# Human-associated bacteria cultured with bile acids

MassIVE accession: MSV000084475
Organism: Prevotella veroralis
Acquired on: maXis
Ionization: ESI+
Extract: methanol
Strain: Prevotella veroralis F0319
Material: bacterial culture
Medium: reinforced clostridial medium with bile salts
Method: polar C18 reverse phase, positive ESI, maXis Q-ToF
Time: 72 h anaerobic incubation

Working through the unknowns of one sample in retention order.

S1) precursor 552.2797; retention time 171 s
552.2770/100.0 = precursor|439.1963/92.7|230.1156/40.3 = C12H17NNaO2+|342.1431/19.7|440.1999/19.7|337.2249/18.6|155.0827/14.6|136.0767/12.0|86.0971/10.4 = C5H12N+|116.0718/9.8|183.1485/9.8 = C10H19N2O+|229.1533/8.8|365.2209/8.4|252.1362/7.9 = C15H19NNaO+|213.0869/7.3 = C9H13N2O4+|235.1450/7.2|399.2063/6.6|326.2112/6.5 = C21H28NO2+|343.1479/6.0|233.1291/5.7|217.1341/5.6 = C13H17N2O+|245.1299/5.3|279.1319/5.2 = C12H20N2NaO4+|342.1846/5.2|240.1722/4.7 = C15H23NNa+|231.1167/4.4|441.2025/4.3|296.1389/3.9 = C17H18N3O2+.
[M+Na]+ of C27H39N5O6; a weak lead is CCC(C)C(NC(=O)C1CCCN1C(=O)C(Cc1ccccc1)NC(=O)C1CCCN1C(=O)CN)C(=O)O or something close to it.
Candidates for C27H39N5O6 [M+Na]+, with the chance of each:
CCC(C)C(NC(=O)C1CCCN1C(=O)C(Cc1ccccc1)NC(=O)C1CCCN1C(=O)CN)C(=O)O (0.11)
CC(C)CC(NC(=O)C1CCCN1C(=O)C(Cc1ccccc1)NC(=O)C1CCCN1C(=O)CN)C(=O)O (0.05)
something else (0.84)

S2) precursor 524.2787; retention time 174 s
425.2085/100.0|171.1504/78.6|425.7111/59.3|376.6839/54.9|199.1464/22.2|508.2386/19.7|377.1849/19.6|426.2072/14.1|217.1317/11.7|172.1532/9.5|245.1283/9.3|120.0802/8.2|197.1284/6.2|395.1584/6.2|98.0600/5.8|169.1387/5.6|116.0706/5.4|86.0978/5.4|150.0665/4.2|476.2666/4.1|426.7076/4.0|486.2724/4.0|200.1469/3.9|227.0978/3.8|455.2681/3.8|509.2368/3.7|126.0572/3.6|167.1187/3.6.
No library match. Formula: undetermined. By mass alone: 120.0802 C8H10N+, 116.0706 C5H10NO2+.

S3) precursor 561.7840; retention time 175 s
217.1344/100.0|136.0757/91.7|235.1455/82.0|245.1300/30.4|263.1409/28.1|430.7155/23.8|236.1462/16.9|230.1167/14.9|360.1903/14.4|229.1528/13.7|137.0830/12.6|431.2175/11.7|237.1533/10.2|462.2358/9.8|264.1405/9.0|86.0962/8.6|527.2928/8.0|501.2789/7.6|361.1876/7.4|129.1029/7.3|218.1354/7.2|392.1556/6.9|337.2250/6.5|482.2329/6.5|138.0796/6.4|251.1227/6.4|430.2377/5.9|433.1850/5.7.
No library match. Formula: undetermined. By mass alone: 129.1029 C6H13N2O+, 86.0962 C5H12N+.

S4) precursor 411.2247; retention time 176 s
169.1340/100.0 = C9H17N2O+|215.1434/89.8 = C15H19O+ loss of C4H12N4O5|155.0822/57.1 = C7H11N2O2+|167.0839/53.9|213.0886/46.8 = C12H11N3O+•|127.0866/45.2 = C6H11N2O+|254.1505/42.6 = C12H20N3O3+ loss of C7H11NO3|367.2327/37.8 = C18H31N4O4+ loss of CO2|197.1298/35.5|310.2118/35.3 = C16H28N3O3+ loss of C3H3NO3|116.0732/25.8|195.0810/24.4 = C14H11O+|272.1649/23.5 = C17H22NO2+ loss of C2H9N3O4|170.1380/22.4|86.0968/21.7 = C5H12N+|338.1417/20.3|409.2377/18.9|131.0583/17.7|178.0909/17.1|241.0824/16.8 = C10H13N2O5+ loss of C9H18N2O|342.1945/15.9|120.0800/15.4 = C8H10N+|198.0166/14.7|205.1416/14.7|368.2353/14.5|339.1407/14.1 = C15H21N3O6+•|409.1722/14.1|253.1664/13.6 = C12H21N4O2+ loss of C7H10O4.
Ion formula probably C19H31N4O6+. This scan alone may not settle the call.

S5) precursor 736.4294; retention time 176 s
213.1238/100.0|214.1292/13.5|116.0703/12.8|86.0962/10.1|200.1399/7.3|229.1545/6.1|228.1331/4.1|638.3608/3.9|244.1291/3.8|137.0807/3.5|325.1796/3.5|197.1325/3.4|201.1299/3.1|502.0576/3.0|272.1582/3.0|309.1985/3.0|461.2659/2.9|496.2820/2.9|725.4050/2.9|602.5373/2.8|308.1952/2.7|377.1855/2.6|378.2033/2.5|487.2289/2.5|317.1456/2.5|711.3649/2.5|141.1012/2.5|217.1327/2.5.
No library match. Formula: undetermined. By mass alone: 116.0703 C5H10NO2+, 86.0962 C5H12N+.

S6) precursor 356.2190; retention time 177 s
86.0971/100.0 = C5H12N+|84.0438/36.2 = C4H6NO+|172.1119/26.5 = C12H14N+ loss of C5H16N2O5|197.1322/25.7 = C15H17+ loss of C2H13N3O5|132.1036/23.8|129.0652/22.5 = C5H9N2O2+|300.1059/16.5|182.0987/16.0|225.0898/13.4|231.1122/10.0|320.1490/9.7|354.1392/9.0|210.0861/8.7 = C9H12N3O3+ loss of C8H18O2|225.1311/8.7|281.0797/8.2|319.1057/8.1|242.1171/7.5 = C15H16NO2+ loss of C2H14N2O3|120.0466/7.4|154.0621/7.4|332.0876/7.4|143.0983/7.2|120.0780/7.1|145.0820/6.9|198.1302/6.9|201.1026/6.8|192.9469/6.6|292.9219/6.6|266.1379/6.5 = C14H20NO4+ loss of C3H10N2O.
Ion formula probably C17H30N3O5+. This scan alone may not settle the call.

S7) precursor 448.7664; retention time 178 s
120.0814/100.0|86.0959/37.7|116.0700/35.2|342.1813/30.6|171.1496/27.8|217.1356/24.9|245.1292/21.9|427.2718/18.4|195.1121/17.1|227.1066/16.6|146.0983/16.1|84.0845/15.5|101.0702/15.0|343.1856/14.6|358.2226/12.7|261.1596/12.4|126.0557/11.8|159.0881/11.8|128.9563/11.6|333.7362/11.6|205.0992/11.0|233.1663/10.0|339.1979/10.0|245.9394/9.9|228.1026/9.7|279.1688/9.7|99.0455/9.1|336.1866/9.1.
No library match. Formula: undetermined. By mass alone: 171.1496 C9H19N2O+, 126.0557 C6H8NO2+, 120.0814 C8H10N+, 116.0700 C5H10NO2+, 101.0702 C4H9N2O+, 86.0959 C5H12N+. Often a marker: 120.0814 (phenylalanine immonium), 86.0959 (leucine or isoleucine immonium); isomers are possible.

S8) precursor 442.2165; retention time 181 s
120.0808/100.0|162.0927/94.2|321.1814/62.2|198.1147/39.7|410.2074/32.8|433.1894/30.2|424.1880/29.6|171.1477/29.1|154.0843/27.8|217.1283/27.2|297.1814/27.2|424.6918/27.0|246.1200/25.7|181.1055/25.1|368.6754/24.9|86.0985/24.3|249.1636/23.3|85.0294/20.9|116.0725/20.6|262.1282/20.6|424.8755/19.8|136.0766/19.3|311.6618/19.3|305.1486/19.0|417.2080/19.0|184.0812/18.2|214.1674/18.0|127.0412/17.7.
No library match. Formula: undetermined. By mass alone: 136.0766 C8H10NO+, 120.0808 C8H10N+, 85.0294 C4H5O2+. Often a marker: 136.0766 (tyrosine immonium), 120.0808 (phenylalanine immonium); isomers are possible.

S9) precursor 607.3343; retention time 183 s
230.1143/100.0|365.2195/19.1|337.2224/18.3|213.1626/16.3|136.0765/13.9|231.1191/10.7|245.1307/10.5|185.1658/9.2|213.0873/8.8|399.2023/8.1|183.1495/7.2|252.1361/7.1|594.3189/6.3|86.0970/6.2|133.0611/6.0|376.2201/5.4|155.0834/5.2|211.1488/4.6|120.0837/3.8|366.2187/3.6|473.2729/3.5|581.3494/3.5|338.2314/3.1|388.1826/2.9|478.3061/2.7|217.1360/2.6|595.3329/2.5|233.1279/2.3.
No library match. Formula: undetermined. By mass alone: 136.0765 C8H10NO+, 86.0970 C5H12N+.

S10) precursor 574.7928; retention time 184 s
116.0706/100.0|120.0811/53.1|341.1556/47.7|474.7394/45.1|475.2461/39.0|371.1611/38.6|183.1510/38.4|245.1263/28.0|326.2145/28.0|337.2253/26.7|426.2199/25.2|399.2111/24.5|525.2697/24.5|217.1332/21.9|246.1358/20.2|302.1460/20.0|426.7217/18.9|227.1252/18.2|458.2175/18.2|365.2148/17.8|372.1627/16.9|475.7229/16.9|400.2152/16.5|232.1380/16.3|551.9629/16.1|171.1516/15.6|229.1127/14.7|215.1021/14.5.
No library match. Formula: undetermined. By mass alone: 120.0811 C8H10N+, 116.0706 C5H10NO2+. Often a marker: 120.0811 (phenylalanine immonium); isomers are possible.

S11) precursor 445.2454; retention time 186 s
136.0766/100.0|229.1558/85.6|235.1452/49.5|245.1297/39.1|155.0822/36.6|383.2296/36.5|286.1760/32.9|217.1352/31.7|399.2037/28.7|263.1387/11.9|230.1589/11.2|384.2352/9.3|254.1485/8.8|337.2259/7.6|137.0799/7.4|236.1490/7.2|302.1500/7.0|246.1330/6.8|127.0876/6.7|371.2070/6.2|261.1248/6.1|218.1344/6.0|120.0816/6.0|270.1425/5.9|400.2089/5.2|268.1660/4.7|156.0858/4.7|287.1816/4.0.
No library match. Formula: undetermined. Losses from the precursor: C2H6O to 399.2037. By mass alone: 136.0766 C8H10NO+, 120.0816 C8H10N+. Often a marker: 136.0766 (tyrosine immonium); isomers are possible.

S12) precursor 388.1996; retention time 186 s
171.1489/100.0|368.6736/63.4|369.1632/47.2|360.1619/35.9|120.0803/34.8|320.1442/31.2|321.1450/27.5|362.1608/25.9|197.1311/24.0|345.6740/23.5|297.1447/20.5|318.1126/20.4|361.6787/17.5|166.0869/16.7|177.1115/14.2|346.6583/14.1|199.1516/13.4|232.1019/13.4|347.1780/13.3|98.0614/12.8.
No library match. Formula: undetermined. By mass alone: 166.0869 C9H12NO2+, 120.0803 C8H10N+. Often a marker: 120.0803 (phenylalanine immonium); isomers are possible.

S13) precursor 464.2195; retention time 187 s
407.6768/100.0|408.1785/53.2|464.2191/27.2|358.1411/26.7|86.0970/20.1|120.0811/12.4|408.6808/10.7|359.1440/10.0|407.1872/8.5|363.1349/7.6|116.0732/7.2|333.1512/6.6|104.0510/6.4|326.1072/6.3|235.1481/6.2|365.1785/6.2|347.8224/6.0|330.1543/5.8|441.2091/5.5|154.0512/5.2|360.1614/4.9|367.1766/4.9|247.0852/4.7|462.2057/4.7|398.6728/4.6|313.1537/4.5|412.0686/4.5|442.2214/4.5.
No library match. Formula: undetermined. By mass alone: 120.0811 C8H10N+, 86.0970 C5H12N+. Often a marker: 86.0970 (leucine or isoleucine immonium); isomers are possible.

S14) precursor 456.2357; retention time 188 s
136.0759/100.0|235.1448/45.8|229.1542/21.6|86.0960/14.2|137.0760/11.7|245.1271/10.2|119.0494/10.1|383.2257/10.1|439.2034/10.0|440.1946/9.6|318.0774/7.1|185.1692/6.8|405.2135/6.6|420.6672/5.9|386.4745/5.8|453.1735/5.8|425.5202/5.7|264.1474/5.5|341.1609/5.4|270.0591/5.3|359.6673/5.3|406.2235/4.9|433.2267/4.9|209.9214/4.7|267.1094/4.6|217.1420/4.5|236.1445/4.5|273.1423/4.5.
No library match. Formula: undetermined. By mass alone: 136.0759 C8H10NO+, 86.0960 C5H12N+. Often a marker: 136.0759 (tyrosine immonium); isomers are possible.

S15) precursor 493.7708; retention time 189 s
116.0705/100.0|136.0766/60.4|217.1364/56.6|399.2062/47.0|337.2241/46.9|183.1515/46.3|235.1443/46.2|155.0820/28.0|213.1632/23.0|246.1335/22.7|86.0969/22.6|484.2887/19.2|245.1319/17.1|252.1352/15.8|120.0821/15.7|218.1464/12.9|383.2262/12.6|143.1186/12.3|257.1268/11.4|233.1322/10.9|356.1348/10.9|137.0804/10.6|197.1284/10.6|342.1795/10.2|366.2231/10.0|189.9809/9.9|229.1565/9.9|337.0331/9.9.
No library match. Formula: undetermined. By mass alone: 143.1186 C7H15N2O+, 136.0766 C8H10NO+, 116.0705 C5H10NO2+, 86.0969 C5H12N+. Often a marker: 136.0766 (tyrosine immonium), 86.0969 (leucine or isoleucine immonium); isomers are possible.

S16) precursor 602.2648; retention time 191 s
217.1341/100.0 = C13H17N2O+|245.1280/22.8 = C14H17N2O2+|116.0713/20.4 = C5H10NO2+|340.1332/20.1 = C15H22N3O4S+|257.0985/18.5 = C16H17OS+|120.0805/12.2 = C8H10N+|360.1890/11.9|243.0845/11.7 = C15H15OS+|102.0532/11.0|86.0961/9.0 = C5H12N+|341.1315/8.9 = C19H21N2O2S+|312.1350/8.2|215.0907/8.1 = C10H15O5+|218.1366/8.1|263.1038/8.1 = C13H15N2O4+|263.1386/8.0 = C14H19N2O3+|517.6578/6.9|235.1129/6.2 = C17H15O+|393.1405/6.2|468.9212/6.1|537.2147/6.1 = C28H33N4O5S+ loss of CH7NO2|461.2167/5.9 = C26H29N4O4+ loss of C3H11NO3S|434.6795/5.7|506.2337/5.7 = C25H36N3O6S+ loss of C4H4N2O|183.1567/5.6|592.7782/5.6|408.1812/5.5|420.7212/5.5.
C29H40N5O7S+; most likely C29H39N5O7S as [M+H]+. No structure assigned. This scan alone may not settle the call.
Candidates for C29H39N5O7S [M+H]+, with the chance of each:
CSCCC(NC(=O)C1CCC(=O)N1)C(=O)N1CCCC1C(=O)NC(Cc1ccccc1)C(=O)N1CCCC1C(=O)O (in silico) (0.18)
something else (0.82)

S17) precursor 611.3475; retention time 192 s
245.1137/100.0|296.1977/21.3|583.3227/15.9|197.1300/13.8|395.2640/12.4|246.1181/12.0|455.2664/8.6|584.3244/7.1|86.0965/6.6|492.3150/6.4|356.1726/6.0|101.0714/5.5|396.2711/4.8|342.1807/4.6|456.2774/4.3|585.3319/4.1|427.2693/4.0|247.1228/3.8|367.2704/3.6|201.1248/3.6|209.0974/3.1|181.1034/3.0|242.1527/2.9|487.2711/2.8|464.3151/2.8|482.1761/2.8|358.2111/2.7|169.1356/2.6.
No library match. Formula: undetermined. By mass alone: 101.0714 C4H9N2O+, 86.0965 C5H12N+.

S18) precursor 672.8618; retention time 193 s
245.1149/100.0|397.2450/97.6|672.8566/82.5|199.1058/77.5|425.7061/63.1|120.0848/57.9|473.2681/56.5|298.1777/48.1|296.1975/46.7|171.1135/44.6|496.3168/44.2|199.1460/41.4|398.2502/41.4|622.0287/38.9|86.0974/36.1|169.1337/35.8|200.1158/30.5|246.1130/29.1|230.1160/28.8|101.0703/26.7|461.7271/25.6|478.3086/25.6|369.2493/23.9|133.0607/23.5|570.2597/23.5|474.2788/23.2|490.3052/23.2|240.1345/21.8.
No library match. Formula: undetermined. By mass alone: 169.1337 C9H17N2O+, 101.0703 C4H9N2O+.

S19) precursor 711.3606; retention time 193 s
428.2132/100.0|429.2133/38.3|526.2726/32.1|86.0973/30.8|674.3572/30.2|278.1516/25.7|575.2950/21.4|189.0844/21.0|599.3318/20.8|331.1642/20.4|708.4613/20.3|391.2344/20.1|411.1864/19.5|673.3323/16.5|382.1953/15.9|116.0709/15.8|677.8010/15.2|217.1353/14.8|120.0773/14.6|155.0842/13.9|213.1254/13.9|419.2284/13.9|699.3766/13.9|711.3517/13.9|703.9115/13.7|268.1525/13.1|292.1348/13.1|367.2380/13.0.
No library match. Formula: undetermined. By mass alone: 116.0709 C5H10NO2+, 86.0973 C5H12N+. Often a marker: 86.0973 (leucine or isoleucine immonium); isomers are possible.
